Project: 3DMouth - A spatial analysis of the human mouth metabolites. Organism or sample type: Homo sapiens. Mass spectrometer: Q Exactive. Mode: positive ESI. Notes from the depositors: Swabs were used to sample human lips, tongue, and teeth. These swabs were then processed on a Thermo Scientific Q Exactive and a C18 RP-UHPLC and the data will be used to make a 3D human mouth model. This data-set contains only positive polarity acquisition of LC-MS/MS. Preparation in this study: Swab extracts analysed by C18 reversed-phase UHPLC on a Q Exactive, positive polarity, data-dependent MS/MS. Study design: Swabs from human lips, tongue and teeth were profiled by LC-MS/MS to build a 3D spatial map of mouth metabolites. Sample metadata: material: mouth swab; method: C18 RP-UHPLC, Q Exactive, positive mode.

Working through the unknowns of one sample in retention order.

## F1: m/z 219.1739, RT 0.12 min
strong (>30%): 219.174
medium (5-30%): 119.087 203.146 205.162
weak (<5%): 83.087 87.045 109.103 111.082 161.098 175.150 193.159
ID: Ion formula probably C15H23O+.

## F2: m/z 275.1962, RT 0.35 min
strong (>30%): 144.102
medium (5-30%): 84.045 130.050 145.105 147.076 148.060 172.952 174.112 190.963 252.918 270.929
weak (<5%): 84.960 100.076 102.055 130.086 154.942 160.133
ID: Ion formula probably C13H27N2O4+. Confidence 0.64.

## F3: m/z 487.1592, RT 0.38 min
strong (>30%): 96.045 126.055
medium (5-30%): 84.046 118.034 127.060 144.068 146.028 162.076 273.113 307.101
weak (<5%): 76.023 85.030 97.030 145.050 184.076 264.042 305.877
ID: Fragment formulas: 126.055 C6H8NO2+, 96.045 C5H6NO+, 84.046 C4H6NO+. [M+H]+ of C17H30N2O12S; a weak lead is Mycothiol, CC(=O)NC(CS)C(=O)NC1C(OC2C(O)C(O)C(O)C(O)C2O)OC(CO)C(O)C1O or something close to it. Confidence 0.51.
Possible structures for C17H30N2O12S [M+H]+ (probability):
Mycothiol, CC(=O)NC(CS)C(=O)NC1C(OC2C(O)C(O)C(O)C(O)C2O)OC(CO)C(O)C1O: 0.36
other: 0.64

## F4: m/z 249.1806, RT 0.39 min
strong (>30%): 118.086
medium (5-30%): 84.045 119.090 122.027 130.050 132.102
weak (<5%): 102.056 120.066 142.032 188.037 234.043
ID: Peaks explained: 132.102 C6H14NO2+, 130.050 C5H8NO3+, 118.086 C5H12NO2+, 84.045 C4H6NO+. Likely formula C11H24N2O4 ([M+H]+, ion C11H25N2O4+). Confidence 0.73.

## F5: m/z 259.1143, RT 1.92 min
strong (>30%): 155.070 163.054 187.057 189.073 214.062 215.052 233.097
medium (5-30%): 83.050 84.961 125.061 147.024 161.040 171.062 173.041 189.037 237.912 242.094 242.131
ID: By mass alone: 83.050 C5H7O+.

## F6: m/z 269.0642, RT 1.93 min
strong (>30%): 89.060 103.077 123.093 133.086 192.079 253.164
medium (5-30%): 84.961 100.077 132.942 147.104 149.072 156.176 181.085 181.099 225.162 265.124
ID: By mass alone: 103.077 C5H11O2+, 89.060 C4H9O2+.

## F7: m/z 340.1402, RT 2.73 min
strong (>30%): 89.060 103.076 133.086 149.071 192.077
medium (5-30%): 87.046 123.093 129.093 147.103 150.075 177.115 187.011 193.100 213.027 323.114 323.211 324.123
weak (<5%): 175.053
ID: Losses from the precursor: NH3 to 323.114. By mass alone: 89.060 C4H9O2+, 87.046 C4H7O2+.

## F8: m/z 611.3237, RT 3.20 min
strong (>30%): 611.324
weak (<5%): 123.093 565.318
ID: Losses from the precursor: CH2O2 to 565.318. Likely formula C26H52O14 ([M+Na]+, ion C26H52NaO14+). Class: Carboxylic acids and derivatives. Another ion of the same compound would help confirm this. Confidence 0.92.

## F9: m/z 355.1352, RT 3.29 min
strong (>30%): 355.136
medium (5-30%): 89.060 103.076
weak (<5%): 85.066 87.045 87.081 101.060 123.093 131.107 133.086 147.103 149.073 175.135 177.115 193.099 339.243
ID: Ion formula probably C15H24NaO8+. Another ion of the same compound would help confirm this. Confidence 0.61.

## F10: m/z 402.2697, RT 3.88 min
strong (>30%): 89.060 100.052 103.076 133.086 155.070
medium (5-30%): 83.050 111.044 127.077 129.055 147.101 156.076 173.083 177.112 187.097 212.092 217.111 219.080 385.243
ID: Losses from the precursor: NH3 to 385.243. Fragment formulas: 147.101 C7H15O3+, 103.076 C5H11O2+, 89.060 C4H9O2+. Ion formula probably C17H40NO9+. Confidence 0.58.
Possible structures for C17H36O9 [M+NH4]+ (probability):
COCCOCCOCCOCCOCCOCCOCCOCCO: 0.47
other: 0.53

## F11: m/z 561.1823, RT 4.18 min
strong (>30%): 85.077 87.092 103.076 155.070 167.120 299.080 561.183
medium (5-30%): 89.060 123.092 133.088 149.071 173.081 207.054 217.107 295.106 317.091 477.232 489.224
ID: By mass alone: 123.092 C7H11N2+, 89.060 C4H9O2+, 87.092 C4H11N2+, 85.077 C4H9N2+.

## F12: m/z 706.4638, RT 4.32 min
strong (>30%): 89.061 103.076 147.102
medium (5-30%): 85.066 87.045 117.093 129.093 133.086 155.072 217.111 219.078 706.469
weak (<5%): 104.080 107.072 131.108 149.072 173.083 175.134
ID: Ion formula probably C32H68NO15+. A better scan would help confirm this. Confidence 0.66.
Possible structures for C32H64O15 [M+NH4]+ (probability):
C=CCOCCOCCOCCOCCOCCOCCOCCOCCOCCOCCOCCOCCOCCOCCOC: 0.25
other: 0.75

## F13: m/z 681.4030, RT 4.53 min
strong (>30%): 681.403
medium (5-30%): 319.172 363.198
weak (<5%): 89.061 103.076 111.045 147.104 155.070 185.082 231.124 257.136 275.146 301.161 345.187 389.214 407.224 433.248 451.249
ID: Ion formula probably C31H62NaO14+. Confidence 0.56.

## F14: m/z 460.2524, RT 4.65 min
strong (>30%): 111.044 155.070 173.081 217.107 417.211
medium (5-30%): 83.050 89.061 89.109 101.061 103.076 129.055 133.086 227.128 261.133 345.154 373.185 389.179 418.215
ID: Ion formula probably C22H38NO9+. Another ion of the same compound would help confirm this. Confidence 0.88.

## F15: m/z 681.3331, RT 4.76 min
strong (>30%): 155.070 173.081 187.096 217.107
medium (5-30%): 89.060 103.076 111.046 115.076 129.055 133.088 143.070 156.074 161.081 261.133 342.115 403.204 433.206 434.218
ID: Likely formula C31H52O16 ([M+H]+, ion C31H53O16+). Class: Carboxylic acids and derivatives. Confidence 0.90.

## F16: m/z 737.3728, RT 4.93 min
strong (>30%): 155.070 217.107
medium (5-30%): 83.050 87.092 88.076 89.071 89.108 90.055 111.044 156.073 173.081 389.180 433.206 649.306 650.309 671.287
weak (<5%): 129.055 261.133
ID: By mass alone: 90.055 C3H8NO2+, 89.108 C4H13N2+, 89.071 C3H9N2O+, 88.076 C4H10NO+, 87.092 C4H11N2+.

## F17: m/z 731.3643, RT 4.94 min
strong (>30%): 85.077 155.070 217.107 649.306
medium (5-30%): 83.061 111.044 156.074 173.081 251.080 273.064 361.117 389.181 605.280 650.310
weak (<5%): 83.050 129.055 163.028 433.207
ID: By mass alone: 85.077 C4H9N2+, 83.061 C4H7N2+.

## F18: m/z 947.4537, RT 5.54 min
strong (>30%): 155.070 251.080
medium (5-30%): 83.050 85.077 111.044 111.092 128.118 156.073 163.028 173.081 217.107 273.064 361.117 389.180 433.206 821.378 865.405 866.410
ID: By mass alone: 111.092 C6H11N2+, 85.077 C4H9N2+.

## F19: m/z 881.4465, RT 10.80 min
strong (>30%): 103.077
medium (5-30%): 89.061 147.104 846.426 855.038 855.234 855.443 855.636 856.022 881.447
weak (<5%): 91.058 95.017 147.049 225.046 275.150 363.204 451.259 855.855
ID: By mass alone: 103.077 C5H11O2+, 89.061 C4H9O2+.
